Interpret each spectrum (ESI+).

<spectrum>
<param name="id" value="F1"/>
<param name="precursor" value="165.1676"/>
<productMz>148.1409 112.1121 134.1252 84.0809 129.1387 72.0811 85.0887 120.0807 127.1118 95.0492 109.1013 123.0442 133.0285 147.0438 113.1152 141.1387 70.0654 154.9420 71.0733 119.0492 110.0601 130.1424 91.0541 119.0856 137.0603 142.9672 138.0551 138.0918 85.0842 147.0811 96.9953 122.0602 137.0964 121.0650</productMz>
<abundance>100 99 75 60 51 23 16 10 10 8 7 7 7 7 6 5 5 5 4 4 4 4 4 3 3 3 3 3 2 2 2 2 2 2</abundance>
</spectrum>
Precursor loses NH3 to 148.1409, CH5N to 134.1252. Eluted at 444 s.

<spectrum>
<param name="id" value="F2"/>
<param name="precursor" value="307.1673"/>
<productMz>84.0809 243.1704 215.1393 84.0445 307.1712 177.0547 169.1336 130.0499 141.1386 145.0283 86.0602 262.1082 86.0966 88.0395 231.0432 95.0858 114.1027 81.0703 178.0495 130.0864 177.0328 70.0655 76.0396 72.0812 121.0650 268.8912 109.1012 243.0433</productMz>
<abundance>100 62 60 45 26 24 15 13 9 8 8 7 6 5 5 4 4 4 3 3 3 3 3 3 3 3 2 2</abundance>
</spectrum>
Ranked ion formulas (unconfirmed): C13H27N2O4S+, score 0.10. By mass alone: 169.1336 C9H17N2O+, 141.1386 C8H17N2+, 130.0499 C5H8NO3+, 88.0395 C3H6NO2+, 86.0966 C5H12N+, 86.0602 C4H8NO+, 84.0809 C5H10N+, 84.0445 C4H6NO+. Possible markers: 84.0809 (lysine or pipecolate immonium), 84.0445 (glutamate or glutamine fragment). Eluted at 433 s.

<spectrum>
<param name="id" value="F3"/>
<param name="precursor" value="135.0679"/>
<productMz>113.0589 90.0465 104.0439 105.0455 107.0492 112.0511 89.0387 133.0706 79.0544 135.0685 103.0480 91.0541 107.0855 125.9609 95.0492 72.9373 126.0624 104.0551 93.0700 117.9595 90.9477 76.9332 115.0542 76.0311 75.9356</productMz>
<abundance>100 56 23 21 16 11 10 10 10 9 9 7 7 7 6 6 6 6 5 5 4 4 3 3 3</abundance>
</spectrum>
Precursor loses CH3NO to 90.0465. By mass alone: 107.0492 C7H7O+, 95.0492 C6H7O+, 93.0700 C7H9+, 91.0541 C7H7+, 89.0387 C7H5+, 79.0544 C6H7+. Eluted at 439 s.

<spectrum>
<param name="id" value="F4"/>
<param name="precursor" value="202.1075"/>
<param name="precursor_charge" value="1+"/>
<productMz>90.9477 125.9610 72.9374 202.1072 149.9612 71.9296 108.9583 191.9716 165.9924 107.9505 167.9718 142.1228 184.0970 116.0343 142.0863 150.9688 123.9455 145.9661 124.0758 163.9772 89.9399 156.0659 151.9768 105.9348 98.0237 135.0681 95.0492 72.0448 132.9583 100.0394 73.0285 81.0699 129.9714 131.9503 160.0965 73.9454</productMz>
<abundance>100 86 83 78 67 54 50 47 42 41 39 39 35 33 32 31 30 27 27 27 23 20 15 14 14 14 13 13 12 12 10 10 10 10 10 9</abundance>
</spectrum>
Ion formula probably C9H16NO4+. Much of the strong signal is not assigned to this ion. Eluted at 437 s.

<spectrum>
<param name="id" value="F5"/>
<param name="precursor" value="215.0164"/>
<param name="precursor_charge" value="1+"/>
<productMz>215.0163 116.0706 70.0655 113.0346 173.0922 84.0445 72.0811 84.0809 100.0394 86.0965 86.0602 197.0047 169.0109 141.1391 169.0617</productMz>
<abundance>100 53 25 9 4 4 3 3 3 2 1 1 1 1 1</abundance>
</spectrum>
Likely inorganic or metal-containing ion. A better scan would help confirm this. Eluted at 436 s.

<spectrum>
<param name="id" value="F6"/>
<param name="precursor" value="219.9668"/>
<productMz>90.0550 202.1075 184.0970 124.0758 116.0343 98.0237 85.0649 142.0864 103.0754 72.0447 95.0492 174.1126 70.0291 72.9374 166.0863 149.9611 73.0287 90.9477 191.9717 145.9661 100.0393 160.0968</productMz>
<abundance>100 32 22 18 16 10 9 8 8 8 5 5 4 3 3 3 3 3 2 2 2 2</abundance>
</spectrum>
No confident match or formula. Eluted at 431 s.

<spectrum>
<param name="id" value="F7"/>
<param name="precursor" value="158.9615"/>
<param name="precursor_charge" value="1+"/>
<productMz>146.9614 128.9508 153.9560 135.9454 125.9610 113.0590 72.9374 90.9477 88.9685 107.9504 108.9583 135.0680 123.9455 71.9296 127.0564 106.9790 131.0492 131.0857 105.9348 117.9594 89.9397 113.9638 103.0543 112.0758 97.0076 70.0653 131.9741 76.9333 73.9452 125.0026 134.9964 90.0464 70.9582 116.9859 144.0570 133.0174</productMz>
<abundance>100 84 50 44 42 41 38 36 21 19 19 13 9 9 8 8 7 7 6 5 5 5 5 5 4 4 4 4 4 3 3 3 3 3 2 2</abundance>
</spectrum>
Likely inorganic or metal-containing ion. Eluted at 437 s.

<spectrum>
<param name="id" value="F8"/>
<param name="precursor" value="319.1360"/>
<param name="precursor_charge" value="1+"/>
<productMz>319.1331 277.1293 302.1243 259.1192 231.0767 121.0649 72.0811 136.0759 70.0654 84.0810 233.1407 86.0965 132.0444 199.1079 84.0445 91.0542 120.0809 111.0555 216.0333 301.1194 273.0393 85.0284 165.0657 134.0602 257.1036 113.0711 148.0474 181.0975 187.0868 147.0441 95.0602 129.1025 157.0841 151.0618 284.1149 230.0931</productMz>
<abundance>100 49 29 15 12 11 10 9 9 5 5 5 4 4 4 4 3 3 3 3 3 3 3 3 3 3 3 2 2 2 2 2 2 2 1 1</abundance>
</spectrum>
By mass alone: 136.0759 C8H10NO+, 121.0649 C8H9O+, 120.0809 C8H10N+, 113.0711 C5H9N2O+, 111.0555 C5H7N2O+, 91.0542 C7H7+, 86.0965 C5H12N+, 85.0284 C4H5O2+, 84.0810 C5H10N+, 84.0445 C4H6NO+, 72.0811 C4H10N+, 70.0654 C4H8N+. Possible markers: 136.0759 (tyrosine immonium), 70.0654 (proline immonium). Eluted at 449 s.

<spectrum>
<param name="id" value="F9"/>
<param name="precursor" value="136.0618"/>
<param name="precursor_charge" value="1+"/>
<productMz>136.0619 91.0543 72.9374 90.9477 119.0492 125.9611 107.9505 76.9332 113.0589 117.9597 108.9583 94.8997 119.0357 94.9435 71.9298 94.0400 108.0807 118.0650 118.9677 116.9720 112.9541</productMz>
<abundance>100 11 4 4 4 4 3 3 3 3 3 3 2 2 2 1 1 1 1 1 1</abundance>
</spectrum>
Ion formula probably C5H6N5+. Eluted at 433 s.

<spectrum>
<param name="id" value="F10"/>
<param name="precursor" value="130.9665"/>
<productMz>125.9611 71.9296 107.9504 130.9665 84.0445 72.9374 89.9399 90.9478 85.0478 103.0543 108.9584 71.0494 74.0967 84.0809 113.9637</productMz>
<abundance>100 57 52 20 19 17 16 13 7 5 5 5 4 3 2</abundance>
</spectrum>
Likely inorganic or metal-containing ion. Eluted at 443 s.

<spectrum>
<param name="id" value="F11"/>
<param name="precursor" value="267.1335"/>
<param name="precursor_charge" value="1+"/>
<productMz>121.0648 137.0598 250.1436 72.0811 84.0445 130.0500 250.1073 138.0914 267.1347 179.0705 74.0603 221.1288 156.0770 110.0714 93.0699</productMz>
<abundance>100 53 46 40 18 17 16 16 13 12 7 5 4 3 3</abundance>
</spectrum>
C13H19N2O4+; most likely C13H18N2O4 as [M+H]+. No structure assigned. Eluted at 441 s.
Assigned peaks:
  267.1347 precursor
  250.1073 C13H16NO4+ (loss of NH3)
  221.1288 C12H17N2O2+ (loss of CH2O2)
  179.0705 C10H11O3+ (loss of C3H8N2O)
  138.0914 C8H12NO+
  137.0598 C8H9O2+
  130.0500 C5H8NO3+
  121.0648 C8H9O+
  84.0445 C4H6NO+
  74.0603 C3H8NO+
  72.0811 C4H10N+
Structure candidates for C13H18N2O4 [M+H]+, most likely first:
  gamma-glutamyltyramine, NC(CCC(=O)NCCc1ccc(O)cc1)C(=O)O, p=29%
  something else, p=71%

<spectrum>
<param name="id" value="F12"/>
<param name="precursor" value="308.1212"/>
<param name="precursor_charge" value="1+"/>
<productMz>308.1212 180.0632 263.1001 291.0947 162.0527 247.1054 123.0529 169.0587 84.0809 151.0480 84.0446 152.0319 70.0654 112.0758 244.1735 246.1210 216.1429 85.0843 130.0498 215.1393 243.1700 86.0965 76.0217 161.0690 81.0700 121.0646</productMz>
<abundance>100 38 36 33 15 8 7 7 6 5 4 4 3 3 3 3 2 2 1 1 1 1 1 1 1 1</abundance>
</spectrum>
Ion formula probably C12H19N3NaO5+. Eluted at 434 s.
Assigned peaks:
  308.1212 precursor
  291.0947 C12H16N2NaO5+ (loss of NH3)
  263.1001 C11H16N2NaO4+ (loss of CH3NO)
  247.1054 C11H16N2NaO3+ (loss of CH3NO2)
  246.1210 C11H17N3NaO2+ (loss of CH2O3)
  180.0632 C7H11NNaO3+
  169.0587 C5H10N2NaO3+
  162.0527 C7H9NNaO2+
  152.0319 C5H7NNaO3+
  151.0480 C5H8N2NaO2+
  123.0529 C4H8N2NaO+
  112.0758 C6H10NO+
  84.0809 C5H10N+
  84.0446 C4H6NO+
  70.0654 C4H8N+

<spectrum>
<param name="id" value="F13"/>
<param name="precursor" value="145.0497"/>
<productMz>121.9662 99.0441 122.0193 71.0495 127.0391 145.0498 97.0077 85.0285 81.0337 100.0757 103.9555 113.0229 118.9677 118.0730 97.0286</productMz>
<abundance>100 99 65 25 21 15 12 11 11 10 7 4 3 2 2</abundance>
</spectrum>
The ion is C6H9O4+. Eluted at 433 s.

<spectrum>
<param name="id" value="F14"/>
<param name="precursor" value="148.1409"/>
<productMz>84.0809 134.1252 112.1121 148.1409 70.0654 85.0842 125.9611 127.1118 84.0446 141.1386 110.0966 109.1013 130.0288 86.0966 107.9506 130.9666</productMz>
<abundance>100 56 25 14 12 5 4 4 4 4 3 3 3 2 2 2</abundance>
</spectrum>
Not annotated. Eluted at 444 s.

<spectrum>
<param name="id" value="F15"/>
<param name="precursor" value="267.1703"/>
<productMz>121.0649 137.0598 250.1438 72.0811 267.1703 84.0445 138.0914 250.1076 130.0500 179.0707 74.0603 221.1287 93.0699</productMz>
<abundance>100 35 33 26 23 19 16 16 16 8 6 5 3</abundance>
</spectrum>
Tentatively COc1cc(CCC(=O)NCCCCN)ccc1O (C14H22N2O3, [M+H]+). Likely class: Phenols. Eluted at 442 s.
Assigned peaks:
  267.1703 precursor
  250.1438 C14H20NO3+ (loss of NH3)
  221.1287 C12H17N2O2+ (loss of C2H6O)
  179.0707 C10H11O3+ (loss of C4H12N2)
  138.0914 C8H12NO+
  137.0598 C8H9O2+
  130.0500 C5H8NO3+
  121.0649 C8H9O+
  84.0445 C4H6NO+
  74.0603 C3H8NO+
  72.0811 C4H10N+
Structure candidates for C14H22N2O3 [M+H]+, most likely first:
  COc1cc(CCC(=O)NCCCCN)ccc1O, p=56%
  something else, p=44%

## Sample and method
Sample origin: Solanum lycopersicum
Mass spectrometer: Q Exactive
Study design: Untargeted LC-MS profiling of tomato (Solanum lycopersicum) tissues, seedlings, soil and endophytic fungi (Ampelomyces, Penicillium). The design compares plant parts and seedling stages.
Material: Leaves
Extract: methanol-water (1:1)
Method: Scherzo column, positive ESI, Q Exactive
Data set: Tomato Endophyte Positive Mode
Keywords: Tomato, Endophyte
Repository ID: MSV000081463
